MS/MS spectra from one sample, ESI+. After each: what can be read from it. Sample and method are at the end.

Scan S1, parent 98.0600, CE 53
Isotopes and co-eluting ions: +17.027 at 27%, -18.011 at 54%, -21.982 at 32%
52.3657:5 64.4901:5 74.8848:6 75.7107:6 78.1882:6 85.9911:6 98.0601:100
The ion is C5H8NO+. This scan alone may not settle the call. Observed at 29.9 min.

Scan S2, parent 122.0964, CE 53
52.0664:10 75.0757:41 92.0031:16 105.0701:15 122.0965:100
Ion formula probably C8H12N+. The spectrum may be mixed. Observed at 30.1 min.

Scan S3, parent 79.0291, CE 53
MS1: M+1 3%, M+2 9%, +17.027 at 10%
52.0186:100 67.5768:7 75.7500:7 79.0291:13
Ion C4H3N2+, likely [M+H]+ of C4H2N2; structure open. This scan alone may not settle the call. Observed at 29.9 min.
Candidates for C4H2N2 [M+H]+, with the chance of each: fumaronitrile, N#CC=CC#N: 33% | other: 67%
Assigned peaks: 52.0186 C3H2N+ (loss of HCN) | 79.0291 C4H3N2+ (precursor)

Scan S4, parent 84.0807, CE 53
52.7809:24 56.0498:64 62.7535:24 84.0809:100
Ion formula probably C5H10N+. This scan alone may not settle the call. The spectrum may be mixed. Observed at 30.0 min.
Candidates for C5H9N [M+H]+, with the chance of each: Pentanenitrile, CCCCC#N: 16% | 2-Methylbutyronitrile, CCC(C)C#N: 5% | N-ethylcyclopropen-1-amine, CCNC1=CC1: 3% | other: 76%
Assigned peaks: 56.0498 C3H6N+ (loss of C2H4) | 84.0809 C5H10N+ (precursor)

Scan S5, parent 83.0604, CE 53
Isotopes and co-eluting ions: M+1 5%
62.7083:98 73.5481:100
The ion is C4H7N2+. This scan alone may not settle the call. Much of the strong signal is not assigned to this ion. Observed at 30.1 min.

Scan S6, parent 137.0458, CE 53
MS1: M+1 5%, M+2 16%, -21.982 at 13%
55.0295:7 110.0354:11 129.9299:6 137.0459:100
[M+H]+ of C5H4N4O; probably Allopurinol, Oc1ncnc2n[nH]cc12 or a near isomer. Class: Pyrazolopyrimidines. Observed at 30.1 min.
Candidates for C5H4N4O [M+H]+, with the chance of each: Allopurinol, Oc1ncnc2n[nH]cc12: 48% | 3H-pyrazolo[4,3-d]pyrimidin-7-ol, Oc1ncnc2c1N=NC2: 6% | 2-(1,3,5-triazin-2-yloxy)acetonitrile, N#CCOc1ncncn1: 5% | other: 41%
Assigned peaks: 55.0295 C2H3N2+ (loss of C3H2N2O) | 110.0354 C4H4N3O+ (loss of HCN) | 137.0459 C5H5N4O+ (precursor)

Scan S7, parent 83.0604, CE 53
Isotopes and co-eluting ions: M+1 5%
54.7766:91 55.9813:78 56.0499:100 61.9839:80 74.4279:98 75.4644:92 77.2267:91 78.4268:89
Ion C4H7N2+, likely [M+H]+ of C4H6N2; structure open. Much of the strong signal is not assigned to this ion. Observed at 30.0 min.

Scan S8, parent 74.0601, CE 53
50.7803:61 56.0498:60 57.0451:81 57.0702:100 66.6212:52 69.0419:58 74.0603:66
Ion C3H8NO+, likely [M+H]+ of C3H7NO; structure open. The spectrum may be mixed. Observed at 30.0 min.

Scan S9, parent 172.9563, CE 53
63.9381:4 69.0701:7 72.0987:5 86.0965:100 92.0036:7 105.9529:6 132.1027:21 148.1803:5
No formula scored well. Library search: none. Observed at 30.0 min.

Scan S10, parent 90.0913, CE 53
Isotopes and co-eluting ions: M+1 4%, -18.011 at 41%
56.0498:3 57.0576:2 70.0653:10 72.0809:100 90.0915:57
[M+H]+ of C4H11NO, probably Dimethylethanolamine, CN(C)CCO. Class: Organonitrogen compounds. Observed at 30.0 min.
Candidates for C4H11NO [M+H]+, with the chance of each: Dimethylethanolamine, CN(C)CCO: 77% | other: 23%
Assigned peaks: 72.0809 C4H10N+ (loss of H2O) | 90.0915 C4H12NO+ (precursor)

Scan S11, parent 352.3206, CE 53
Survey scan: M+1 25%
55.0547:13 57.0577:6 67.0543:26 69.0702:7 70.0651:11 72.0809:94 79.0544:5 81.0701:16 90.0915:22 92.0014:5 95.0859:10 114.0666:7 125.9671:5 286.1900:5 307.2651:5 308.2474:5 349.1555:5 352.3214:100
Tentatively 2-(dimethylamino)ethyl (9Z,12Z)-octadeca-9,12-dienoate, CCCCCC=CCC=CCCCCCCCC(=O)OCCN(C)C or a related isomer (C22H41NO2, [M+H]+). Class: Fatty Acyls. Observed at 30.0 min.
Candidates for C22H41NO2 [M+H]+, with the chance of each: 2-(dimethylamino)ethyl (9Z,12Z)-octadeca-9,12-dienoate, CCCCCC=CCC=CCCCCCCCC(=O)OCCN(C)C: 55% | N-(1-hydroxybutan-2-yl)octadeca-9,12-dienamide, CCCCCC=CCC=CCCCCCCCC(=O)NC(CC)CO: 5% | other: 40%
Assigned peaks: 55.0547 C4H7+ | 67.0543 C5H7+ | 69.0702 C5H9+ | 70.0651 C4H8N+ | 72.0809 C4H10N+ | 79.0544 C6H7+ | 81.0701 C6H9+ | 90.0915 C4H12NO+ | 95.0859 C7H11+ | 352.3214 C22H42NO2+ (precursor)

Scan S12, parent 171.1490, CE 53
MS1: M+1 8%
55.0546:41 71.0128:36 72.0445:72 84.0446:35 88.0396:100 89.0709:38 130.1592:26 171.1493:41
Ion C9H19N2O+, likely [M+H]+ of C9H18N2O; structure open. This scan alone may not settle the call. Observed at 29.9 min.
Candidates for C9H18N2O [M+H]+, with the chance of each: 3-Cyclohexyl-1,1-dimethylurea, CN(C)C(=O)NC1CCCCC1: 47% | N,N,4,4,6-pentamethyl-5,6-dihydro-1,3-oxazin-2-amine, CC1CC(C)(C)N=C(N(C)C)O1: 6% | other: 47%
Assigned peaks: 55.0546 C4H7+ | 72.0445 C3H6NO+ (loss of C6H13N) | 84.0446 C4H6NO+ (loss of C5H13N) | 89.0709 C3H9N2O+ (loss of C6H10) | 171.1493 C9H19N2O+ (precursor)

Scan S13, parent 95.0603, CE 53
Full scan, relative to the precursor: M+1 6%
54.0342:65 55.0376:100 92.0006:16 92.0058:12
The ion is C5H7N2+. Much of the strong signal is not assigned to this ion. Observed at 30.1 min.

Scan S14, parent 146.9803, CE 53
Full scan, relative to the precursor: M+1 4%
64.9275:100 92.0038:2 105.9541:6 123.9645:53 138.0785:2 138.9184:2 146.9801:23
Likely inorganic or metal-containing ion. Observed at 29.9 min.

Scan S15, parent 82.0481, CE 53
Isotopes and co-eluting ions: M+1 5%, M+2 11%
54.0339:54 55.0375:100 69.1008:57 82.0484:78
The ion is C4H5N2+. What was isolated is the M+1 isotope of that ion. Observed at 30.1 min.

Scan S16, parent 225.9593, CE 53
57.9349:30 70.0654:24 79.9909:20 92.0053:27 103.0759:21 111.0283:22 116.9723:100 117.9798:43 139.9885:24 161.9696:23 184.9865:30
Likely inorganic or metal-containing ion. Observed at 29.9 min.

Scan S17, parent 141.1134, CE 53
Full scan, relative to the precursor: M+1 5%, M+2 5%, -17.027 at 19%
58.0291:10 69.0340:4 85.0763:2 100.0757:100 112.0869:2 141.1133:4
Ion formula probably C6H13N4+. Observed at 29.9 min.

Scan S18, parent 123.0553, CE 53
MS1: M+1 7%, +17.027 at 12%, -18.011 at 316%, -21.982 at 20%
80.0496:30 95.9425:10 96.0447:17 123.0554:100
Tentatively Nicotinamide, NC(=O)c1cccnc1 or a related isomer (C6H6N2O, [M+H]+). Observed at 30.0 min.
Candidates for C6H6N2O [M+H]+, with the chance of each: Nicotinamide, NC(=O)c1cccnc1: 48% | Isonicotinamide, NC(=O)c1ccncc1: 19% | other: 33%
Assigned peaks: 80.0496 C5H6N+ (loss of HNCO) | 96.0447 C5H6NO+ (loss of HCN) | 123.0554 C6H7N2O+ (precursor)

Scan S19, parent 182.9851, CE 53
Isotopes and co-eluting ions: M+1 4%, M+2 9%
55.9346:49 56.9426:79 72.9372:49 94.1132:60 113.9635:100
Likely inorganic or metal-containing ion. Observed at 29.9 min.

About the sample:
MS platform: Thermo Q Exactive Orbitrap
Run type: pooled QC
Sample metadata: chromatography: HILIC; Merck SeQuant ZIC-HILIC (150 x 2.1 mm, 5 µm); sample source: Quality Control; treatment group: Quality Control; material: Duodenum
Title: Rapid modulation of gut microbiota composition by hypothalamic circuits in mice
